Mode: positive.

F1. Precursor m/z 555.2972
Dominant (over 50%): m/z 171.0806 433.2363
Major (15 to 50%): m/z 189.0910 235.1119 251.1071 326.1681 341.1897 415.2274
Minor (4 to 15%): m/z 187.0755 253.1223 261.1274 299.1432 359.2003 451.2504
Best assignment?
Formula: undetermined. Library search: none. It comes off at 4.4 min.

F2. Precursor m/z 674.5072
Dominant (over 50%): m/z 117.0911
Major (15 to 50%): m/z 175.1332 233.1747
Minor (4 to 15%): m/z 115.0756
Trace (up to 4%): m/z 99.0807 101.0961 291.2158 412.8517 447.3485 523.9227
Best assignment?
Main product ions: 233.1747 C12H25O4+, 175.1332 C9H19O3+, 117.0911 C6H13O2+. Likely PPG (11), CC(O)COC(C)COC(C)COC(C)COC(C)COC(C)COC(C)COC(C)COC(C)COC(C)COC(C)CO (C33H68O12, [M+NH4]+). Class: Organooxygen compounds. It comes off at 4.7 min.
Ranked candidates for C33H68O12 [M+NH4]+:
PPG (11), CC(O)COC(C)COC(C)COC(C)COC(C)COC(C)COC(C)COC(C)COC(C)COC(C)COC(C)CO 71%
something else 29%

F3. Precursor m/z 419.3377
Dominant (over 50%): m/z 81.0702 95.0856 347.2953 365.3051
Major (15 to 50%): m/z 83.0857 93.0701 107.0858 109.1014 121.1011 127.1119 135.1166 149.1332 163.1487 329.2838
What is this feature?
Losses from the precursor: 3 H2O to 365.3051. Tentative formulas, best first: C23H47O6+, score 0.86. Top candidate: [M+H]+ of C23H46O6. Under C23H47O6+: fragment formulas: 365.3051 C23H41O3+, 347.2953 C23H39O2+, 95.0856 C7H11+. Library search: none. It comes off at 4.5 min.

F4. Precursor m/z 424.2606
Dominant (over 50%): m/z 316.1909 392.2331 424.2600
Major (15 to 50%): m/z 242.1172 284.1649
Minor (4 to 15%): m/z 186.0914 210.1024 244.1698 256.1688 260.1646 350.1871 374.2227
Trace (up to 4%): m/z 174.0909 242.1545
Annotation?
Losses from the precursor: CH4O to 392.2331. Main product ions: 392.2331 C24H30N3O2+, 316.1909 C19H26NO3+, 284.1649 C18H22NO2+, 242.1172 C15H16NO2+. C25H34N3O3+; most likely C25H33N3O3 as [M+H]+. No structure assigned. It comes off at 3.9 min.

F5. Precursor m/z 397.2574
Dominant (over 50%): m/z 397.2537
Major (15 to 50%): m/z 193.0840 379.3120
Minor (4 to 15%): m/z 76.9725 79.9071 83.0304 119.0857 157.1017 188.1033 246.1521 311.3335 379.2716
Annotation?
Fragments with one fitting formula: 157.1017 C12H13+, 119.0857 C9H11+. Formula: undetermined. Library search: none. It comes off at 4.9 min.

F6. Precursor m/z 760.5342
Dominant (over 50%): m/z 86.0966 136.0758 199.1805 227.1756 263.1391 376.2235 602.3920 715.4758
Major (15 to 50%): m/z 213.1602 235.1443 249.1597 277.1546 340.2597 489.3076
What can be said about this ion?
Losses from the precursor: C2H7N to 715.4758. Fragments with one fitting formula: 136.0758 C8H10NO+, 86.0966 C5H12N+. Commonly read as 136.0758 (tyrosine immonium), though other structures fit. Formula: undetermined. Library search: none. It comes off at 5.0 min.

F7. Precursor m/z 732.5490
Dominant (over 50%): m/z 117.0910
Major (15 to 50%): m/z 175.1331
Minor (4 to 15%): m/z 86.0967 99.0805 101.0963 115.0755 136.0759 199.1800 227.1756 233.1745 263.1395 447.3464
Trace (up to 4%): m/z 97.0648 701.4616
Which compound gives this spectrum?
Peaks explained: 233.1745 C12H25O4+, 175.1331 C9H19O3+, 117.0910 C6H13O2+, 115.0755 C6H11O2+. Likely PPG (12), CC(O)COC(C)COC(C)COC(C)COC(C)COC(C)COC(C)COC(C)COC(C)COC(C)COC(C)COC(C)CO (C36H74O13, [M+NH4]+). Class: Organooxygen compounds. It comes off at 4.9 min.
Ranked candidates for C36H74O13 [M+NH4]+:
PPG (12), CC(O)COC(C)COC(C)COC(C)COC(C)COC(C)COC(C)COC(C)COC(C)COC(C)COC(C)COC(C)CO 88%
something else 12%

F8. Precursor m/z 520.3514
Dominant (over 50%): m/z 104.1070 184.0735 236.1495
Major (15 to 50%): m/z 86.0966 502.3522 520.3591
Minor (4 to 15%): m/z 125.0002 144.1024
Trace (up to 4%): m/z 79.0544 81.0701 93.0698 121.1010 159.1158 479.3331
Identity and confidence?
Fragments with one fitting formula: 144.1024 C7H14NO2+, 104.1070 C5H14NO+, 86.0966 C5H12N+. Commonly read as 104.1070 (choline), though other structures fit. Formula: undetermined. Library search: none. It comes off at 5.1 min.

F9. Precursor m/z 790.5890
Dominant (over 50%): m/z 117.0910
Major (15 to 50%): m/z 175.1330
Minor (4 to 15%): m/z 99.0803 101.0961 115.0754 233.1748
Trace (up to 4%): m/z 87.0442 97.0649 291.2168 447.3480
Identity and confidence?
Fragments: 233.1748 C12H25O4+, 175.1330 C9H19O3+, 117.0910 C6H13O2+, 115.0754 C6H11O2+. Likely CC(O)COC(C)COC(C)COC(C)COC(C)COC(C)COC(C)COC(C)COC(C)COC(C)COC(C)COC(C)COC(C)CO (C39H80O14, [M+NH4]+). Class: Organooxygen compounds. It comes off at 5.0 min.
Ranked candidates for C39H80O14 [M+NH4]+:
CC(O)COC(C)COC(C)COC(C)COC(C)COC(C)COC(C)COC(C)COC(C)COC(C)COC(C)COC(C)COC(C)CO 76%
something else 24%

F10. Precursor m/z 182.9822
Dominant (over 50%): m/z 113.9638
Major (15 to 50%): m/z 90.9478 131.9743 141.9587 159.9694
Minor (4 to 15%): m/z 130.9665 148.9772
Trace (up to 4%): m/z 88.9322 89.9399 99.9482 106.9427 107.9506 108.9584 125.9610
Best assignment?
Likely inorganic or metal-containing ion. It comes off at 5.1 min.

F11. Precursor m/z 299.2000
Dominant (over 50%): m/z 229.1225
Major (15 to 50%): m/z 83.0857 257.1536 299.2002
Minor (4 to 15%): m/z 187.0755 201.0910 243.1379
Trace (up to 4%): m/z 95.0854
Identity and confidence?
Losses from the precursor: C3H6 to 257.1536, C4H8 to 243.1379. Peaks explained: 257.1536 C17H21O2+, 243.1379 C16H19O2+, 229.1225 C15H17O2+, 201.0910 C13H13O2+, 187.0755 C12H11O2+, 83.0857 C6H11+. C20H27O2+; most likely C20H26O2 as [M+H]+. No structure assigned. It comes off at 5.1 min.
Ranked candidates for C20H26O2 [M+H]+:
CC(C)=CCCc1c(C)ccc2cc(C(C)C)c(O)c(O)c12 21%
Cc1ccc2cc(C(C)C)c(O)c3c2c1CCCC(C)(C)O3 18%
Cc1c2c(cc3cc(C(C)C)c(O)c(O)c13)C(C)(C)CCC2 7%
CC(C)c1cc2c(c3c1OCO3)C1(C)CCCC(C)(C)C1=C2 5%
CC(C)c1c(O)ccc2c1C(=O)C=C1C(C)(C)CCCC12C 4%
something else 45%

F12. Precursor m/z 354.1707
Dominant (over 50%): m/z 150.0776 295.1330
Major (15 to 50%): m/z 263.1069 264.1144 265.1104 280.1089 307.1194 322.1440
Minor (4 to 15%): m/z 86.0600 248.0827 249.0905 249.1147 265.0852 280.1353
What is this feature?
Losses from the precursor: CH4O to 322.1440, C3H9NO2 to 263.1069. Composition C21H24NO4+; not identified further. It comes off at 4.8 min.

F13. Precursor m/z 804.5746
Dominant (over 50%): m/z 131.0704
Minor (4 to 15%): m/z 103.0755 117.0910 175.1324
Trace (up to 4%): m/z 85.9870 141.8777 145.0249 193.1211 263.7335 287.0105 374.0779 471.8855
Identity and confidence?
Fragments: 175.1324 C9H19O3+, 131.0704 C6H11O3+, 117.0910 C6H13O2+, 103.0755 C5H11O2+. Ion formula probably C39H82NO15+. It comes off at 5.1 min.
Ranked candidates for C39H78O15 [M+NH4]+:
CC(O)COC(C)COC(C)COC(C)COC(C)COC(C)COC(C)COC(C)COC(C)COC(C)COC(C)COC(C)COCCC(=O)O 8%
CC(O)COC(C)COC(C)COC(C)COC(C)COC(C)COC(C)COC(C)COC(C)COC(C)COC(C)COC(C)COC(C)C(=O)O (in silico) 6%
something else 86%

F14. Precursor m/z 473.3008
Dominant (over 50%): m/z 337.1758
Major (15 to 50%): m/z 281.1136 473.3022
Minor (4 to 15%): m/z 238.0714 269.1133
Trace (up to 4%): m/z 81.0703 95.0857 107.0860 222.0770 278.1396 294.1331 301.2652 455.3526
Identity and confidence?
Tentative formulas, best first: C27H41N2O5+, score 0.40. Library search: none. It comes off at 4.9 min.

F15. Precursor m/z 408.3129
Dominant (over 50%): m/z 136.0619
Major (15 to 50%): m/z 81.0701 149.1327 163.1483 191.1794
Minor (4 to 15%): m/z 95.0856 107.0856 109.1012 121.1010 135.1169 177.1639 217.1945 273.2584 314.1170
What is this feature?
Fragment formulas: 191.1794 C14H23+, 163.1483 C12H19+, 149.1327 C11H17+, 136.0619 C5H6N5+. C25H38N5+; most likely C25H37N5 as [M+H]+. No structure assigned. It comes off at 5.1 min.
Ranked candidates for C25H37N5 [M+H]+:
C=C1CCC2C(C)(C)CCCC2(C)C1CCC(C)=CCn1cnc2ncnc(N)c21 (in silico) 7%
CC(C)=CCCC(C)=CCCC(C)=CCCC(C)=CCn1cnc2ncnc(N)c21 5%
CC(=CCn1cnc2ncnc(N)c21)CCC1(C)C(C)CCC2(C)C(C)=CCCC21 (in silico) 4%
CC(=CCn1cnc2ncnc(N)c21)CCC1(C)C2=CCCC(C)(C)C2CCC1C (in silico) 3%
something else 81%

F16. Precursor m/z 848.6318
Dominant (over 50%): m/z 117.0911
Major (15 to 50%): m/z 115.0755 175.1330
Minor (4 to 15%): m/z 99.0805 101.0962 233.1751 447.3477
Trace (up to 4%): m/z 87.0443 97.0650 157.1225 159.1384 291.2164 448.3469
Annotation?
Likely CC(O)COC(C)COC(C)COC(C)COC(C)COC(C)COC(C)COC(C)COC(C)COC(C)COC(C)COC(C)COC(C)COC(C)CO (C42H86O15, [M+NH4]+). Class: Organooxygen compounds. It comes off at 5.2 min.
Ranked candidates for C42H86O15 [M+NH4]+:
CC(O)COC(C)COC(C)COC(C)COC(C)COC(C)COC(C)COC(C)COC(C)COC(C)COC(C)COC(C)COC(C)COC(C)CO 78%
something else 22%

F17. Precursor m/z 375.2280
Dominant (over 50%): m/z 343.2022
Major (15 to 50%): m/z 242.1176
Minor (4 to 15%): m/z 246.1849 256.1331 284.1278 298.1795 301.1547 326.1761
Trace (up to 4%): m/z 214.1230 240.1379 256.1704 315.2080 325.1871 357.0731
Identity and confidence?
Losses from the precursor: CH4O to 343.2022, C5H7NO3 to 246.1849. Main product ions: 343.2022 C20H27N2O3+, 301.1547 C17H21N2O3+, 298.1795 C19H24NO2+, 256.1331 C16H18NO2+, 246.1849 C16H24NO+, 242.1176 C15H16NO2+. C21H31N2O4+; most likely C21H30N2O4 as [M+H]+. No structure assigned. It comes off at 4.1 min.

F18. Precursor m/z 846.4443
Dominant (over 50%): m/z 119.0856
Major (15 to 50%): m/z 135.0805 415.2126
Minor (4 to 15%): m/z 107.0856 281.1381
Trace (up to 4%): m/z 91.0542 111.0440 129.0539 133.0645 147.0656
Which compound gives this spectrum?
Fragments with one fitting formula: 135.0805 C9H11O+, 119.0856 C9H11+, 107.0856 C8H11+. Formula: undetermined. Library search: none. It comes off at 4.8 min.

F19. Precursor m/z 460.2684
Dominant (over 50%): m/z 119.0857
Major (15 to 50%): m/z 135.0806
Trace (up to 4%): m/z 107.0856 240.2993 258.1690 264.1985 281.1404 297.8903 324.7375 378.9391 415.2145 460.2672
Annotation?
Fragments with one fitting formula: 135.0806 C9H11O+, 119.0857 C9H11+. Tentative formulas, best first: C26H38NO6+, score 0.15. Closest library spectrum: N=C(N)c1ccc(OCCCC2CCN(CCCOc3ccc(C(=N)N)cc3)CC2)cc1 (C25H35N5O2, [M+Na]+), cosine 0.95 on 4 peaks; too weak to name it. It comes off at 4.7 min.

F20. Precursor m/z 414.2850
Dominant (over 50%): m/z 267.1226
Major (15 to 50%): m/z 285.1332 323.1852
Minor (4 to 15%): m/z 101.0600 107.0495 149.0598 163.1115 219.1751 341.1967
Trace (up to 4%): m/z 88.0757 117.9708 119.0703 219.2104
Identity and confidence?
Fragments: 285.1332 C14H21O6+, 149.0598 C9H9O2+. Composition C22H40NO6+; not identified further. Some main peaks are unassigned, so the spectrum may be mixed. It comes off at 4.6 min.

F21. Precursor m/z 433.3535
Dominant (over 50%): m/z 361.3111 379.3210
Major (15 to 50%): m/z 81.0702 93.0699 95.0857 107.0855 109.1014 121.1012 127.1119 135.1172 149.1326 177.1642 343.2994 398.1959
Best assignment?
Losses from the precursor: 3 H2O to 379.3210. Fragments: 379.3210 C24H43O3+, 361.3111 C24H41O2+, 121.1012 C9H13+, 95.0857 C7H11+. C24H49O6+; most likely C24H48O6 as [M+H]+. No structure assigned. It comes off at 4.7 min.
Ranked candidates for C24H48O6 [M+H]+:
CCCCCCCC(O)C(O)CCC(O)C(O)CCCCCCCCCCC(=O)O (in silico) 6%
Tetrasclerol F, CCCCCCCCCC(O)C(O)CCC(O)C(O)CCCCCCCCC(=O)O 4%
something else 90%

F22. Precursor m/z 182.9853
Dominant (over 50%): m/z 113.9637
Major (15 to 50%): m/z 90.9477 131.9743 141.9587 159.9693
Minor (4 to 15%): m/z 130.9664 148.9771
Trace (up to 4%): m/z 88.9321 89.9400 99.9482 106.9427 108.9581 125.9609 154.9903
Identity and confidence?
Likely inorganic or metal-containing ion. It comes off at 5.1 min.

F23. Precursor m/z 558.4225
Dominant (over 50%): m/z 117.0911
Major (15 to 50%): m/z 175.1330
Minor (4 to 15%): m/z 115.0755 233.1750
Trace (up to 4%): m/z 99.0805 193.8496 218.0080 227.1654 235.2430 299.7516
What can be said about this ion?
Peaks explained: 233.1750 C12H25O4+, 175.1330 C9H19O3+, 117.0911 C6H13O2+. Tentatively PPG (9), CC(O)COC(C)COC(C)COC(C)COC(C)COC(C)COC(C)COC(C)COC(C)CO (C27H56O10, [M+NH4]+). Class: Organooxygen compounds. It comes off at 4.1 min.
Ranked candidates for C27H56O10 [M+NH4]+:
PPG (9), CC(O)COC(C)COC(C)COC(C)COC(C)COC(C)COC(C)COC(C)COC(C)CO 66%
something else 34%

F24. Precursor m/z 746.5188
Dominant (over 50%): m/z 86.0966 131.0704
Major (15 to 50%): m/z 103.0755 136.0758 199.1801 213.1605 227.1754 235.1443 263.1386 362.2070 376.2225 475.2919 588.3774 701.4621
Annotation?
Losses from the precursor: C2H7N to 701.4621. Fragments with one fitting formula: 136.0758 C8H10NO+, 131.0704 C6H11O3+, 103.0755 C5H11O2+, 86.0966 C5H12N+. Commonly read as 136.0758 (tyrosine immonium), though other structures fit. Formula: undetermined. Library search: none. It comes off at 4.9 min.

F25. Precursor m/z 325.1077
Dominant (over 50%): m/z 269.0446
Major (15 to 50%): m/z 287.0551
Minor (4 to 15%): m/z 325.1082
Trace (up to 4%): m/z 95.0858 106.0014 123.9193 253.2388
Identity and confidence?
Losses from the precursor: C4H8 to 269.0446. C19H17O5+; most likely C19H16O5 as [M+H]+. No structure assigned. It comes off at 4.4 min.

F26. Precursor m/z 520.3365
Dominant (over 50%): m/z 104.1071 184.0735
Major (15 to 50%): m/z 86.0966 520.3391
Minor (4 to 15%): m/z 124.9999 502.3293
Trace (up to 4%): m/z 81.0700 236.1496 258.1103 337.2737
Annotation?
Fragments with one fitting formula: 104.1071 C5H14NO+, 86.0966 C5H12N+. Commonly read as 104.1071 (choline), though other structures fit. Tentative formulas, best first: C24H52NNaO7P+, score 0.37. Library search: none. It comes off at 5.0 min.

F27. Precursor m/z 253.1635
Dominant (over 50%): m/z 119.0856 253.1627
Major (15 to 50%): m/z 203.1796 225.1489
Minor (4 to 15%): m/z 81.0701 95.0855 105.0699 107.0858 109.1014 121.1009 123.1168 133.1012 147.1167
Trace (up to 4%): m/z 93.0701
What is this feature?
Fragments with one fitting formula: 147.1167 C11H15+, 133.1012 C10H13+, 123.1168 C9H15+, 121.1009 C9H13+, 119.0856 C9H11+, 107.0858 C8H11+, 105.0699 C8H9+, 95.0855 C7H11+. Formula: undetermined. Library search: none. It comes off at 4.7 min.

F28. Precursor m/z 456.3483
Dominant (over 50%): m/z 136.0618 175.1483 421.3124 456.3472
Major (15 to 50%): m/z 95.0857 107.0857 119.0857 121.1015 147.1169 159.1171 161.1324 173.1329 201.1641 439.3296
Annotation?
Losses from the precursor: H2O + NH3 to 421.3124. Ion formula probably C29H46NO3+. It comes off at 5.1 min.

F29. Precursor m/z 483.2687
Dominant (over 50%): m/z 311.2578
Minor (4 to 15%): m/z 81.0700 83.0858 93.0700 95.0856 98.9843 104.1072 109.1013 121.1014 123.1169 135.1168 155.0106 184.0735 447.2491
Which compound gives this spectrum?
Fragments with one fitting formula: 121.1014 C9H13+, 109.1013 C8H13+, 104.1072 C5H14NO+, 95.0856 C7H11+, 83.0858 C6H11+, 81.0700 C6H9+. Formula: undetermined. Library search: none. It comes off at 4.9 min.

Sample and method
Organisms in the study include: Pseudomonas, Bacillus, Melon
Instrument: Q Exactive
Treatment: Pseudomonas 1606
Material: soil
Dataset: bacterized plants
Repository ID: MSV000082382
